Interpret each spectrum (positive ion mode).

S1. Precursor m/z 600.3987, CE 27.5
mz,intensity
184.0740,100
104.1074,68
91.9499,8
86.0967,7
Tentative composition C32H59NO7P+. Retention 238 s.
Peaks: m/z 86.0967 C5H12N+; m/z 104.1074 C5H14NO+; m/z 184.0740 C5H15NO4P+

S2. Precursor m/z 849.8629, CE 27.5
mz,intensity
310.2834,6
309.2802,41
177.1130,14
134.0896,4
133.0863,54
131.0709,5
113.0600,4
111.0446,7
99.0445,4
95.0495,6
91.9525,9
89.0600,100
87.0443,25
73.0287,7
Fragments with one fitting formula: 89.0600 C4H9O2+, 87.0443 C4H7O2+, 73.0287 C3H5O2+. Possible markers: 89.0600 (polyethylene glycol unit). Formula: undetermined. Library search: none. The spectrum may be mixed. Retention 178 s.

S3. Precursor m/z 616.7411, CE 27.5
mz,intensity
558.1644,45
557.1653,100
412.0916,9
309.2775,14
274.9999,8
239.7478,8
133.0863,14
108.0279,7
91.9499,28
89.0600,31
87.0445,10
Fragments with one fitting formula: 89.0600 C4H9O2+, 87.0445 C4H7O2+. Possible markers: 89.0600 (polyethylene glycol unit). Formula: undetermined. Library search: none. The spectrum may be mixed. Retention 217 s.

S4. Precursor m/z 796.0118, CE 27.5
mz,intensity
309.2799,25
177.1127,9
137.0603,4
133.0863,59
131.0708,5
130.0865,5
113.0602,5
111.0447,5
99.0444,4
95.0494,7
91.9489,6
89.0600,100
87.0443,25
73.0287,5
Fragments with one fitting formula: 89.0600 C4H9O2+, 87.0443 C4H7O2+, 73.0287 C3H5O2+. Possible markers: 89.0600 (polyethylene glycol unit). Formula: undetermined. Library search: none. The spectrum may be mixed. Retention 210 s.

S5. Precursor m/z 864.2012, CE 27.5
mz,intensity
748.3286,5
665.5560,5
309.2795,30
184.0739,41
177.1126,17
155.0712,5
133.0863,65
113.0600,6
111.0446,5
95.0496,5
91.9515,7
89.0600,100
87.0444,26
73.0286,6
Fragments with one fitting formula: 89.0600 C4H9O2+, 87.0444 C4H7O2+, 73.0286 C3H5O2+. Possible markers: 89.0600 (polyethylene glycol unit). Formula: undetermined. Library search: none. The spectrum may be mixed. Retention 172 s.

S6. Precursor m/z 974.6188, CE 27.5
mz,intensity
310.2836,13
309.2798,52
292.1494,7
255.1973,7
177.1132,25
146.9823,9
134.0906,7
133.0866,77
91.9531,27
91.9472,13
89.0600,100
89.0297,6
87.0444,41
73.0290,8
Fragments with one fitting formula: 89.0600 C4H9O2+, 87.0444 C4H7O2+, 73.0290 C3H5O2+. Possible markers: 89.0600 (polyethylene glycol unit). Formula: undetermined. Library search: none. The spectrum may be mixed. Retention 175 s.

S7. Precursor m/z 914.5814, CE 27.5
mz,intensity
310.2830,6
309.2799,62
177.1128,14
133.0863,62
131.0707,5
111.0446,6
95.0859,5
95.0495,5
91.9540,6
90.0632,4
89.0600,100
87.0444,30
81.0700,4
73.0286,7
Fragments with one fitting formula: 89.0600 C4H9O2+, 87.0444 C4H7O2+, 73.0286 C3H5O2+. Possible markers: 89.0600 (polyethylene glycol unit). Formula: undetermined. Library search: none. The spectrum may be mixed. Retention 195 s.

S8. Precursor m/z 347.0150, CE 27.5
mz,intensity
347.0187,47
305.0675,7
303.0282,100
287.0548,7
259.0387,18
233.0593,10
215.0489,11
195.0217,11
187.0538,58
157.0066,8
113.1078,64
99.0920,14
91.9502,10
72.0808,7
Losses from the precursor: CO2 to 303.0282. Fragments with one fitting formula: 113.1078 C6H13N2+, 99.0920 C5H11N2+, 72.0808 C4H10N+. Formula: undetermined. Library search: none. Retention 101 s.

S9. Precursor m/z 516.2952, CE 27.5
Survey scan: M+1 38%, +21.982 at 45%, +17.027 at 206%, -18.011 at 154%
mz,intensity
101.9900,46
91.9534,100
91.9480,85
Tentative composition C26H46NO7S+. This ion alone may not settle the call. Much of the strong signal is not assigned to this ion. Retention 92 s.

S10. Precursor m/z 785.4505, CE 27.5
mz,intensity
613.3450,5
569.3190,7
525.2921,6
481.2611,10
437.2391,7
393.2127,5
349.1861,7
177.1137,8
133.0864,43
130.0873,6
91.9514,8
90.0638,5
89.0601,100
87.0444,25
Fragments with one fitting formula: 89.0601 C4H9O2+, 87.0444 C4H7O2+. Possible markers: 89.0601 (polyethylene glycol unit). Formula: undetermined. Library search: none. Retention 82 s.

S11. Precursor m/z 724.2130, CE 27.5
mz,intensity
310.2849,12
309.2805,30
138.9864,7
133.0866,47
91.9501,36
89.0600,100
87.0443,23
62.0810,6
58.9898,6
Fragments with one fitting formula: 89.0600 C4H9O2+, 87.0443 C4H7O2+. Possible markers: 89.0600 (polyethylene glycol unit). Formula: undetermined. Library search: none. The spectrum may be mixed. Retention 186 s.

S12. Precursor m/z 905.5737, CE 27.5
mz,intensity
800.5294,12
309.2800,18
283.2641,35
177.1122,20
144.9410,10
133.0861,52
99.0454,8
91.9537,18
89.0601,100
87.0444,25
Fragments with one fitting formula: 99.0454 C5H7O2+, 89.0601 C4H9O2+, 87.0444 C4H7O2+. Possible markers: 89.0601 (polyethylene glycol unit). Formula: undetermined. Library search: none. Retention 186 s.

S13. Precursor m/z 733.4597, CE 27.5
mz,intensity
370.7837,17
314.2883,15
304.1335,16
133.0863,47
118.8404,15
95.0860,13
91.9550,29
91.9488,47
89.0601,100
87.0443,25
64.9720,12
Fragments with one fitting formula: 95.0860 C7H11+, 89.0601 C4H9O2+, 87.0443 C4H7O2+. Possible markers: 89.0601 (polyethylene glycol unit). Formula: undetermined. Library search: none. Retention 149 s.

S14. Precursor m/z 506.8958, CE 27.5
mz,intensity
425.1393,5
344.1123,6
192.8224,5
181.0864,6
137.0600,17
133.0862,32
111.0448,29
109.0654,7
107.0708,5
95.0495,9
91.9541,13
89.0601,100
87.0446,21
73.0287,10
Fragments with one fitting formula: 107.0708 C4H11O3+, 89.0601 C4H9O2+, 87.0446 C4H7O2+, 73.0287 C3H5O2+. Possible markers: 89.0601 (polyethylene glycol unit). Formula: undetermined. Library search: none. Retention 72 s.

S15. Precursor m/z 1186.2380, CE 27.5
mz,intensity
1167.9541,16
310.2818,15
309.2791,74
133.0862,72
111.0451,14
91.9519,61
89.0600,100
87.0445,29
Fragments with one fitting formula: 89.0600 C4H9O2+, 87.0445 C4H7O2+. Possible markers: 89.0600 (polyethylene glycol unit). Formula: undetermined. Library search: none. Retention 189 s.

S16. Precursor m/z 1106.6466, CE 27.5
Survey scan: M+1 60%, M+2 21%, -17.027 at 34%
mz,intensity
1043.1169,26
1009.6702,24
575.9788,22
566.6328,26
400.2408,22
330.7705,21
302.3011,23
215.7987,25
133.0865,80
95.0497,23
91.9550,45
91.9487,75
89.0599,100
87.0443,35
Fragments with one fitting formula: 89.0599 C4H9O2+, 87.0443 C4H7O2+. Possible markers: 89.0599 (polyethylene glycol unit). Formula: undetermined. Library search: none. Retention 225 s.

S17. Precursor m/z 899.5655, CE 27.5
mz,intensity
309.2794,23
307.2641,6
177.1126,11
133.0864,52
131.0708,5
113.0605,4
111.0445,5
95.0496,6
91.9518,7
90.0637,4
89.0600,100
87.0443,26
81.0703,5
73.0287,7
Fragments with one fitting formula: 89.0600 C4H9O2+, 87.0443 C4H7O2+, 73.0287 C3H5O2+. Possible markers: 89.0600 (polyethylene glycol unit). Formula: undetermined. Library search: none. Retention 158 s.

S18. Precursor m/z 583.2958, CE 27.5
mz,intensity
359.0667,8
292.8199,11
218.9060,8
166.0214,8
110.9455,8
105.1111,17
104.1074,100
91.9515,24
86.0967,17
Fragments with one fitting formula: 104.1074 C5H14NO+, 86.0967 C5H12N+. Possible markers: 104.1074 (choline), 86.0967 (leucine or isoleucine immonium). Formula: undetermined. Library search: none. Retention 156 s.

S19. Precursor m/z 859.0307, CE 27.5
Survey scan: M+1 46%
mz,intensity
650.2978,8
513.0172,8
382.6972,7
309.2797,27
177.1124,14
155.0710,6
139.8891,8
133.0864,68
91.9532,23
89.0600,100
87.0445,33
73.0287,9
Fragments with one fitting formula: 89.0600 C4H9O2+, 87.0445 C4H7O2+, 73.0287 C3H5O2+. Possible markers: 89.0600 (polyethylene glycol unit). Formula: undetermined. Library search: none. Retention 175 s.

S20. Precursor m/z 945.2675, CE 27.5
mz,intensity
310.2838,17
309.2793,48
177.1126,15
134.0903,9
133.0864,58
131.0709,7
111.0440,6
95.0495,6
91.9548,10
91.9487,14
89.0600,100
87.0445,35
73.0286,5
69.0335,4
Fragments with one fitting formula: 89.0600 C4H9O2+, 87.0445 C4H7O2+. Possible markers: 89.0600 (polyethylene glycol unit). Formula: undetermined. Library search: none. Retention 186 s.

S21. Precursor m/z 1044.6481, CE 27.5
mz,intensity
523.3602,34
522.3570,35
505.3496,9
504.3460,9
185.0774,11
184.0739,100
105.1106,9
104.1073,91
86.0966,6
Fragments with one fitting formula: 104.1073 C5H14NO+, 86.0966 C5H12N+. Possible markers: 104.1073 (choline). Formula: undetermined. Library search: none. Retention 197 s.

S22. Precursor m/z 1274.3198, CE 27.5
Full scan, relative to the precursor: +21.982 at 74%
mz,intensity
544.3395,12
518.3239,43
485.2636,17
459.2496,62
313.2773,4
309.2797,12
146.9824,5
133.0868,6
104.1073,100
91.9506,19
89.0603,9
Fragments with one fitting formula: 104.1073 C5H14NO+, 89.0603 C4H9O2+. Possible markers: 104.1073 (choline). Formula: undetermined. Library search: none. Retention 192 s.

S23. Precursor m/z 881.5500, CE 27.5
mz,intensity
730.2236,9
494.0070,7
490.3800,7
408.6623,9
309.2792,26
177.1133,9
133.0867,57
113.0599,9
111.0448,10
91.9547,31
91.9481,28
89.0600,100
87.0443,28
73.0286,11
Fragments with one fitting formula: 89.0600 C4H9O2+, 87.0443 C4H7O2+, 73.0286 C3H5O2+. Possible markers: 89.0600 (polyethylene glycol unit). Formula: undetermined. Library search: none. Retention 165 s.

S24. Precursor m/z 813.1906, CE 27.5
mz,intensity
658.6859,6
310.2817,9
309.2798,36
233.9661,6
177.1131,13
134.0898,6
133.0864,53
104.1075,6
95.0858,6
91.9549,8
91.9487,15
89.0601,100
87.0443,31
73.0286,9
Fragments with one fitting formula: 104.1075 C5H14NO+, 95.0858 C7H11+, 89.0601 C4H9O2+, 87.0443 C4H7O2+, 73.0286 C3H5O2+. Possible markers: 89.0601 (polyethylene glycol unit). Formula: undetermined. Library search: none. Retention 186 s.

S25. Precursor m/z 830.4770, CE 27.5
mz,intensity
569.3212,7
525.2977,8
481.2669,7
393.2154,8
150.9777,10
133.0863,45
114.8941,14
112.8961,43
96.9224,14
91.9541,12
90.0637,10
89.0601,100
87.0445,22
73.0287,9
Fragments with one fitting formula: 89.0601 C4H9O2+, 87.0445 C4H7O2+, 73.0287 C3H5O2+. Possible markers: 89.0601 (polyethylene glycol unit). Formula: undetermined. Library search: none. Retention 77 s.

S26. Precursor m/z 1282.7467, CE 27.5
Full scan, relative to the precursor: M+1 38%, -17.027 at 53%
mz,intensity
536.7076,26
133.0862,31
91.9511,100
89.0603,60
Tentative composition C56H116NO30+. This ion alone may not settle the call. Much of the strong signal is not assigned to this ion. Retention 90 s.

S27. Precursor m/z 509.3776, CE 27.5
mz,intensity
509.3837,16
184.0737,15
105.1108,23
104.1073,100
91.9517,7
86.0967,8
Fragments with one fitting formula: 104.1073 C5H14NO+, 86.0967 C5H12N+. Possible markers: 104.1073 (choline). Formula: undetermined. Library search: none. Retention 231 s.

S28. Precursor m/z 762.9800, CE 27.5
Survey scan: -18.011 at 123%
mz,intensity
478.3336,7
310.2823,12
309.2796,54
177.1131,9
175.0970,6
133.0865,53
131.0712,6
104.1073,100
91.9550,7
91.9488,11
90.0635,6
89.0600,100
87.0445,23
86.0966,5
Fragments with one fitting formula: 104.1073 C5H14NO+, 89.0600 C4H9O2+, 87.0445 C4H7O2+, 86.0966 C5H12N+. Possible markers: 104.1073 (choline), 89.0600 (polyethylene glycol unit). Formula: undetermined. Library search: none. Retention 189 s.

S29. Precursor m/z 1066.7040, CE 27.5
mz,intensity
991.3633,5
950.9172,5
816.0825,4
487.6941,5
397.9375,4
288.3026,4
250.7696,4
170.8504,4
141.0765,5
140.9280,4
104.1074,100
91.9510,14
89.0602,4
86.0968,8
Fragments with one fitting formula: 141.0765 C5H9N4O+, 104.1074 C5H14NO+, 86.0968 C5H12N+. Possible markers: 104.1074 (choline). Formula: undetermined. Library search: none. Retention 240 s.

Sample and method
MS platform: Thermo Q Exactive Orbitrap
Study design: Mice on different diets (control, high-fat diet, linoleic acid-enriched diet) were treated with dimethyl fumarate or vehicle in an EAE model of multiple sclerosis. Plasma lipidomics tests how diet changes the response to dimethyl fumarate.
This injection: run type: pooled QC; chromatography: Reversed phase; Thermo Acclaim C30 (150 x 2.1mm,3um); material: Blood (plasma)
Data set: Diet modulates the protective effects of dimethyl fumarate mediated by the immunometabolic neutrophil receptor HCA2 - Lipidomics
